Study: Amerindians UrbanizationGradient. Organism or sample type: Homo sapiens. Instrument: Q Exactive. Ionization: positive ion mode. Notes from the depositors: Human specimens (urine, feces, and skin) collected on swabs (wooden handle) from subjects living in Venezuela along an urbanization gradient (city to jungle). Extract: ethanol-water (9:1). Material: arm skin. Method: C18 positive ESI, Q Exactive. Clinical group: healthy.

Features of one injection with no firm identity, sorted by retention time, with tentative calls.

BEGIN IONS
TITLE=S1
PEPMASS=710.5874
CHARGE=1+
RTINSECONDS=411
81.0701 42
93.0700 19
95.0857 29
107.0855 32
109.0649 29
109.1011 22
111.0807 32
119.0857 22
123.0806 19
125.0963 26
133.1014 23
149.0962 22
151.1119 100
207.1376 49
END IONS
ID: Tentative formulas, best first: C49H76NO2+ (100% of fragment height). Top candidate: [M+NH4]+ of C49H72O2. Assuming C49H76NO2+: main product ions: 207.1376 C13H19O2+, 151.1119 C10H15O+, 149.0962 C10H13O+, 119.0857 C9H11+, 111.0807 C7H11O+, 109.1011 C8H13+, 109.0649 C7H9O+, 107.0855 C8H11+, 95.0857 C7H11+, 93.0700 C7H9+, 81.0701 C6H9+.

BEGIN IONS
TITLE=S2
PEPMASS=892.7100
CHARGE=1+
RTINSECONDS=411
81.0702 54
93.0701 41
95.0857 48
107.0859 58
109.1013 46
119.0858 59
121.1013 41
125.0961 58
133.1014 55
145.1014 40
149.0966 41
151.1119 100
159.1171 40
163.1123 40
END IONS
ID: Fragments with one fitting formula: 163.1123 C11H15O+, 159.1171 C12H15+, 151.1119 C10H15O+, 149.0966 C10H13O+, 145.1014 C11H13+, 119.0858 C9H11+, 109.1013 C8H13+, 107.0859 C8H11+, 95.0857 C7H11+, 93.0701 C7H9+, 81.0702 C6H9+.

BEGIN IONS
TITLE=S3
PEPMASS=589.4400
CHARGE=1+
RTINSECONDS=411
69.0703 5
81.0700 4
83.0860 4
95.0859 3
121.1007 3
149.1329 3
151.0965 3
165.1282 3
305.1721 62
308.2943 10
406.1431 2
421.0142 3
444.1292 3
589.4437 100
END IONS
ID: Fragments with one fitting formula: 83.0860 C6H11+, 81.0700 C6H9+, 69.0703 C5H9+. Tentative formulas, best first: C31H61N2O8+ (75% of fragment height).

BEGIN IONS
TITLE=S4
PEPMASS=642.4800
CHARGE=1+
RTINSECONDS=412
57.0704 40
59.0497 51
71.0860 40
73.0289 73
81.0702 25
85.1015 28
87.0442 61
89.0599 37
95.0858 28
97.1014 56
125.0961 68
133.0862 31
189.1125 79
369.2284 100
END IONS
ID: Ion C32H68NO11+, likely [M+NH4]+ of C32H64O11; structure open. This scan alone may not settle the call.
Peaks: m/z 57.0704 C4H9+; m/z 59.0497 C3H7O+; m/z 71.0860 C5H11+; m/z 73.0289 C3H5O2+; m/z 81.0702 C6H9+; m/z 85.1015 C6H13+; m/z 87.0442 C4H7O2+; m/z 89.0599 C4H9O2+; m/z 95.0858 C7H11+; m/z 97.1014 C7H13+; m/z 189.1125 C9H17O4+
Possible structures for C32H64O11 [M+NH4]+ (probability): CCCCCCCCCCCCCOCCOCCOCCOCCOCCOCCOCCOCCOCCOC=O (in silico) (0.12); CCCCCCCCCCCCCOCCOCCOCCOCCOCCOCCOCCOCCOCCC(=O)O (0.04); other (0.84)

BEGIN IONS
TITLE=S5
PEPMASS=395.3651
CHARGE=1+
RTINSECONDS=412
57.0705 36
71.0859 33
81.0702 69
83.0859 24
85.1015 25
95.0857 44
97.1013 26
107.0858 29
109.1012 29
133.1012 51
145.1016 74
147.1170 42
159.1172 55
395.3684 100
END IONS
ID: Ion C29H47+, likely [M+H-2H2O]+ of C29H50O2; structure open. Class: Steroids and steroid derivatives.
Peaks: m/z 57.0705 C4H9+; m/z 71.0859 C5H11+; m/z 81.0702 C6H9+; m/z 83.0859 C6H11+; m/z 85.1015 C6H13+; m/z 95.0857 C7H11+; m/z 97.1013 C7H13+; m/z 107.0858 C8H11+; m/z 109.1012 C8H13+; m/z 145.1016 C11H13+; m/z 147.1170 C11H15+; m/z 159.1172 C12H15+; m/z 395.3684 C29H47+ precursor

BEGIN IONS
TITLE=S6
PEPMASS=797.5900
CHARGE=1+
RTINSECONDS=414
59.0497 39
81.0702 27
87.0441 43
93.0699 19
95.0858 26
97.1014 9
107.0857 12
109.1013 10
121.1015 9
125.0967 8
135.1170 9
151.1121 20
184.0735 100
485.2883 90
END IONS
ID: Fragments with one fitting formula: 151.1121 C10H15O+, 135.1170 C10H15+, 109.1013 C8H13+, 107.0857 C8H11+, 97.1014 C7H13+, 95.0858 C7H11+, 93.0699 C7H9+, 87.0441 C4H7O2+, 81.0702 C6H9+, 59.0497 C3H7O+.

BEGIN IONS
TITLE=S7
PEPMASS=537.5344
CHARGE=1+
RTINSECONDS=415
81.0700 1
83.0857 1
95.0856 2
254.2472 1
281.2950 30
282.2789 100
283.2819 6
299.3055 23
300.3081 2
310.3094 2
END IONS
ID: [M+H]+ of C34H68N2O2; a weak lead is N-[2-(hexadecanoylamino)ethyl]hexadecanamide, CCCCCCCCCCCCCCCC(=O)NCCNC(=O)CCCCCCCCCCCCCCC or something close to it. Class: Fatty Acyls.
Peaks: m/z 281.2950 C18H37N2+; m/z 282.2789 C18H36NO+; m/z 299.3055 C18H39N2O+
Possible structures for C34H68N2O2 [M+H]+ (probability): N-[2-(hexadecanoylamino)ethyl]hexadecanamide, CCCCCCCCCCCCCCCC(=O)NCCNC(=O)CCCCCCCCCCCCCCC (0.68); other (0.32)

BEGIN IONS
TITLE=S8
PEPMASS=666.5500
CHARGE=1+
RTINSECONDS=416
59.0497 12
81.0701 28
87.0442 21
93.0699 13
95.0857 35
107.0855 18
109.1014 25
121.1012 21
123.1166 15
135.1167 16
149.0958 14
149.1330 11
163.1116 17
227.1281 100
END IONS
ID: Tentative formulas, best first: C36H76NO9+ (100% of fragment height). Top candidate: [M+NH4]+ of C36H72O9. Assuming C36H76NO9+: peaks explained: 227.1281 C12H19O4+, 163.1116 C11H15O+, 149.1330 C11H17+, 149.0958 C10H13O+, 135.1167 C10H15+, 123.1166 C9H15+, 109.1014 C8H13+, 107.0855 C8H11+, 95.0857 C7H11+, 93.0699 C7H9+, 87.0442 C4H7O2+, 81.0701 C6H9+, 59.0497 C3H7O+.

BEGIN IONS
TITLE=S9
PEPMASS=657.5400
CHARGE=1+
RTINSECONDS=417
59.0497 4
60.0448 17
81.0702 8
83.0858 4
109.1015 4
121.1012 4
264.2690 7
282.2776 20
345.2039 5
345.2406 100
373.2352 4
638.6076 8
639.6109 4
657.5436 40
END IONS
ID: Fragments with one fitting formula: 81.0702 C6H9+, 60.0448 C2H6NO+.

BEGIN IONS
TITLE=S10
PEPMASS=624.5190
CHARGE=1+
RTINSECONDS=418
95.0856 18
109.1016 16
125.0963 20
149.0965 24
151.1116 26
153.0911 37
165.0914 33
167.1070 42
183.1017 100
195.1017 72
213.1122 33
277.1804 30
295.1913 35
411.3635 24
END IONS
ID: Ion formula probably C37H70NO6+.
Peaks: m/z 95.0856 C7H11+; m/z 109.1016 C8H13+; m/z 149.0965 C10H13O+; m/z 151.1116 C10H15O+; m/z 153.0911 C9H13O2+; m/z 165.0914 C10H13O2+; m/z 167.1070 C10H15O2+; m/z 183.1017 C10H15O3+; m/z 195.1017 C11H15O3+; m/z 213.1122 C11H17O4+; m/z 277.1804 C17H25O3+; m/z 295.1913 C17H27O4+

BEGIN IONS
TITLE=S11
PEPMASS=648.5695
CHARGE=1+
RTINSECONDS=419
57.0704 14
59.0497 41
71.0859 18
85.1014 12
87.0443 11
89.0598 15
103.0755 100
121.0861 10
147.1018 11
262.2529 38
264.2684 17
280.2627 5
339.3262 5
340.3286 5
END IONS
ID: Fragments with one fitting formula: 147.1018 C7H15O3+, 103.0755 C5H11O2+, 89.0598 C4H9O2+, 87.0443 C4H7O2+, 85.1014 C6H13+, 71.0859 C5H11+, 59.0497 C3H7O+, 57.0704 C4H9+. Commonly read as 89.0598 (polyethylene glycol unit), though other structures fit.

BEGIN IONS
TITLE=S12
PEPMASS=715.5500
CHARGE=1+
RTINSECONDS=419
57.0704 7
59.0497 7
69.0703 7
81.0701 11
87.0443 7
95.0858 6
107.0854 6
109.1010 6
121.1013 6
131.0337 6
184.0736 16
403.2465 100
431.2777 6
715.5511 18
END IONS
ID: Tentative formulas, best first: C44H75O7+ (92% of fragment height). Top candidate: [M+H]+ of C44H74O7. Assuming C44H75O7+: peaks explained: 431.2777 C26H39O5+, 403.2465 C24H35O5+, 131.0337 C5H7O4+, 109.1010 C8H13+, 107.0854 C8H11+, 95.0858 C7H11+, 87.0443 C4H7O2+, 81.0701 C6H9+, 69.0703 C5H9+, 59.0497 C3H7O+, 57.0704 C4H9+.

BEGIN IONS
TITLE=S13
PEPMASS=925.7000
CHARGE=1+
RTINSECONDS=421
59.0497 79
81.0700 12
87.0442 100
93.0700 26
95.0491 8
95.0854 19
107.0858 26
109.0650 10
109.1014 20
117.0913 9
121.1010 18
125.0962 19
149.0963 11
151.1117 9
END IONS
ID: Fragments with one fitting formula: 149.0963 C10H13O+, 117.0913 C6H13O2+, 109.1014 C8H13+, 109.0650 C7H9O+, 107.0858 C8H11+, 95.0854 C7H11+, 95.0491 C6H7O+, 93.0700 C7H9+, 87.0442 C4H7O2+, 81.0700 C6H9+, 59.0497 C3H7O+.

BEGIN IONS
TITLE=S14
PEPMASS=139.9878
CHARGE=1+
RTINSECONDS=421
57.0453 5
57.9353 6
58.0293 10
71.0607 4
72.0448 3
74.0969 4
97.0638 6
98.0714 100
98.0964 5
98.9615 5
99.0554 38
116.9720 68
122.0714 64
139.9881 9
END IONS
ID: Reads as inorganic or metal-containing ion. This scan alone may not settle the call.

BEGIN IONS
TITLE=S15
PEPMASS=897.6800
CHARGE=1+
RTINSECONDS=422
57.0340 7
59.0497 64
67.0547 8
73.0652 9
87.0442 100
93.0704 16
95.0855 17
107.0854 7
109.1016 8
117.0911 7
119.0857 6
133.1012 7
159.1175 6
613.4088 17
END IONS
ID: Fragments with one fitting formula: 159.1175 C12H15+, 119.0857 C9H11+, 117.0911 C6H13O2+, 109.1016 C8H13+, 107.0854 C8H11+, 95.0855 C7H11+, 93.0704 C7H9+, 87.0442 C4H7O2+, 73.0652 C4H9O+, 67.0547 C5H7+, 59.0497 C3H7O+, 57.0340 C3H5O+.

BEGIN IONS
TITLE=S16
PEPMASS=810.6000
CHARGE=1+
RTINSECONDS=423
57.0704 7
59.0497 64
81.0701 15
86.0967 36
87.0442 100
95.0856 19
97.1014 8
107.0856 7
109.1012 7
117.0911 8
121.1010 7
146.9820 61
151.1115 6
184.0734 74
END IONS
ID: Likely the lipid PC 38:4 (C46H84NO8P, [M+H]+).
Peaks: m/z 57.0704 C4H9+; m/z 59.0497 C3H7O+; m/z 81.0701 C6H9+; m/z 86.0967 C5H12N+; m/z 87.0442 C4H7O2+; m/z 95.0856 C7H11+; m/z 97.1014 C7H13+; m/z 107.0856 C8H11+; m/z 109.1012 C8H13+; m/z 117.0911 C6H13O2+; m/z 151.1115 C10H15O+; m/z 184.0734 C5H15NO4P+

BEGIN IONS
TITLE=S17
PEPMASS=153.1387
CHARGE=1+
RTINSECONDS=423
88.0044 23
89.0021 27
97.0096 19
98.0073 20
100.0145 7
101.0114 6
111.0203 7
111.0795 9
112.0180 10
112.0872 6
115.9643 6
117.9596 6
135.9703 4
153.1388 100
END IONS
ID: Ion formula C9H17N2+; adduct and structure open. Another ion of the same compound would help confirm this.

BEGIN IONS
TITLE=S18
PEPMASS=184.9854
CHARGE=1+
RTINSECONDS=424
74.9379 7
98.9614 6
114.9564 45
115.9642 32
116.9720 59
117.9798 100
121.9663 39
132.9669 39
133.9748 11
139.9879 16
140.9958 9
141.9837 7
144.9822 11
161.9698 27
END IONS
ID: Reads as inorganic or metal-containing ion.

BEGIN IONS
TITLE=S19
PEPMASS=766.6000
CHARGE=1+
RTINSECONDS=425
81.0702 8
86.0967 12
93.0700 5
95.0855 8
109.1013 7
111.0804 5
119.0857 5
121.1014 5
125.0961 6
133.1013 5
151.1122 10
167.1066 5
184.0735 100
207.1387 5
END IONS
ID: Fragments with one fitting formula: 151.1122 C10H15O+, 119.0857 C9H11+, 109.1013 C8H13+, 95.0855 C7H11+, 86.0967 C5H12N+, 81.0702 C6H9+.

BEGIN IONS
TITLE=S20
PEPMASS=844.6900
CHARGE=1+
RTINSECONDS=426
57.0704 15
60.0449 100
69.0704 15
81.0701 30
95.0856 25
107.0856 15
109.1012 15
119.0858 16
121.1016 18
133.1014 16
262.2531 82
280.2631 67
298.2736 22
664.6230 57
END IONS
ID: A weak lead: HexCer 42:1;O4, C48H93NO10, [M+H]+.
Peaks: m/z 57.0704 C4H9+; m/z 60.0449 C2H6NO+; m/z 69.0704 C5H9+; m/z 81.0701 C6H9+; m/z 95.0856 C7H11+; m/z 107.0856 C8H11+; m/z 109.1012 C8H13+; m/z 119.0858 C9H11+; m/z 262.2531 C18H32N+; m/z 280.2631 C18H34NO+; m/z 298.2736 C18H36NO2+; m/z 664.6230 C42H82NO4+ (loss of C6H12O6)

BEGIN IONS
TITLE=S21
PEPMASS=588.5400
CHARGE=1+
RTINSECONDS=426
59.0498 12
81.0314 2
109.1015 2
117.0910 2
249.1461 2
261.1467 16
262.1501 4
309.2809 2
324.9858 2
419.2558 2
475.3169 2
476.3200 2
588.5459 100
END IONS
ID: Fragments with one fitting formula: 109.1015 C8H13+, 59.0498 C3H7O+.

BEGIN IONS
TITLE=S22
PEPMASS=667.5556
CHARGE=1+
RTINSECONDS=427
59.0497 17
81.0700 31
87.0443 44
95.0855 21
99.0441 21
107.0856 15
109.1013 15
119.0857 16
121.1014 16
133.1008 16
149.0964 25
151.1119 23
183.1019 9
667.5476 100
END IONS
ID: Fragments with one fitting formula: 151.1119 C10H15O+, 149.0964 C10H13O+, 119.0857 C9H11+, 109.1013 C8H13+, 107.0856 C8H11+, 99.0441 C5H7O2+, 95.0855 C7H11+, 87.0443 C4H7O2+, 81.0700 C6H9+, 59.0497 C3H7O+.

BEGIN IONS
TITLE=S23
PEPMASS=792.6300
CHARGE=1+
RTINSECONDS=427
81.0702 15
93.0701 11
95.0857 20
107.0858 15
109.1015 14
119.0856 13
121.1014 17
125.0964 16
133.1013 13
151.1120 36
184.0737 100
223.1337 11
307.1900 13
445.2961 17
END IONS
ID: Fragments with one fitting formula: 151.1120 C10H15O+, 119.0856 C9H11+, 109.1015 C8H13+, 107.0858 C8H11+, 95.0857 C7H11+, 93.0701 C7H9+, 81.0702 C6H9+.

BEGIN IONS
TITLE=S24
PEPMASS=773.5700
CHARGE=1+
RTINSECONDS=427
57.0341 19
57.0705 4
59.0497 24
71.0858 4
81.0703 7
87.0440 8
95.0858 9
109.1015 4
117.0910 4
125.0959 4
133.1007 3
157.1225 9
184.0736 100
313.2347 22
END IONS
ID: Fragments with one fitting formula: 157.1225 C9H17O2+, 95.0858 C7H11+, 87.0440 C4H7O2+, 81.0703 C6H9+, 59.0497 C3H7O+, 57.0341 C3H5O+.

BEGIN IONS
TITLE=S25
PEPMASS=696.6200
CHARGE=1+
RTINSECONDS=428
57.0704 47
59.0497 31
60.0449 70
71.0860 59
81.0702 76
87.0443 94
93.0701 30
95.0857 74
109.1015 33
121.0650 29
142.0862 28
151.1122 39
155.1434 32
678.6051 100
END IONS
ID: Fragments with one fitting formula: 155.1434 C10H19O+, 151.1122 C10H15O+, 121.0650 C8H9O+, 109.1015 C8H13+, 95.0857 C7H11+, 93.0701 C7H9+, 87.0443 C4H7O2+, 81.0702 C6H9+, 71.0860 C5H11+, 60.0449 C2H6NO+, 59.0497 C3H7O+, 57.0704 C4H9+.

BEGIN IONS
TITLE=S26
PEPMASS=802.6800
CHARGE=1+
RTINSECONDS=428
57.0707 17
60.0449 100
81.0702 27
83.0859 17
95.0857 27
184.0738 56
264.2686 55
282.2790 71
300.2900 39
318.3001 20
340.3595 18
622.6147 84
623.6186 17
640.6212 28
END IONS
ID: Neutral losses: C6H12O6 to 622.6147. Fragments with one fitting formula: 95.0857 C7H11+, 83.0859 C6H11+, 81.0702 C6H9+, 60.0449 C2H6NO+, 57.0707 C4H9+.

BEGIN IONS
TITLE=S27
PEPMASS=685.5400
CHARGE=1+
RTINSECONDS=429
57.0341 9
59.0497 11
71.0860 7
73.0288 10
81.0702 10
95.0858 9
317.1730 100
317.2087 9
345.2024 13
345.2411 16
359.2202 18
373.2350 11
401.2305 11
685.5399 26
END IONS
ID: Fragments with one fitting formula: 95.0858 C7H11+, 81.0702 C6H9+, 73.0288 C3H5O2+, 71.0860 C5H11+, 59.0497 C3H7O+, 57.0341 C3H5O+.

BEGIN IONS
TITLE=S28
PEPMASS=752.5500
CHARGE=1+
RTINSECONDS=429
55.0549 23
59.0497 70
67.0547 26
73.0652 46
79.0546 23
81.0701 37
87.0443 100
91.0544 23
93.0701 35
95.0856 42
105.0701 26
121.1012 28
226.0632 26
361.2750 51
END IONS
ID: Fragments with one fitting formula: 105.0701 C8H9+, 95.0856 C7H11+, 93.0701 C7H9+, 91.0544 C7H7+, 87.0443 C4H7O2+, 81.0701 C6H9+, 79.0546 C6H7+, 73.0652 C4H9O+, 67.0547 C5H7+, 59.0497 C3H7O+, 55.0549 C4H7+. Commonly read as 91.0544 (benzyl or tropylium), though other structures fit. Tentative formulas, best first: C39H78NO12+ (100% of fragment height).

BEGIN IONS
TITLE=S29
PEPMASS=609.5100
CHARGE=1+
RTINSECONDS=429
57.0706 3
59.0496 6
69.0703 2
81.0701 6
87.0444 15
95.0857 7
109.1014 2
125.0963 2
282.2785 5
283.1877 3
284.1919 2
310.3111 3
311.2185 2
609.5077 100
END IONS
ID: Ion formula probably C37H69O6+.
Peaks: m/z 57.0706 C4H9+; m/z 59.0496 C3H7O+; m/z 69.0703 C5H9+; m/z 81.0701 C6H9+; m/z 87.0444 C4H7O2+; m/z 95.0857 C7H11+; m/z 109.1014 C8H13+; m/z 609.5077 C37H69O6+ precursor
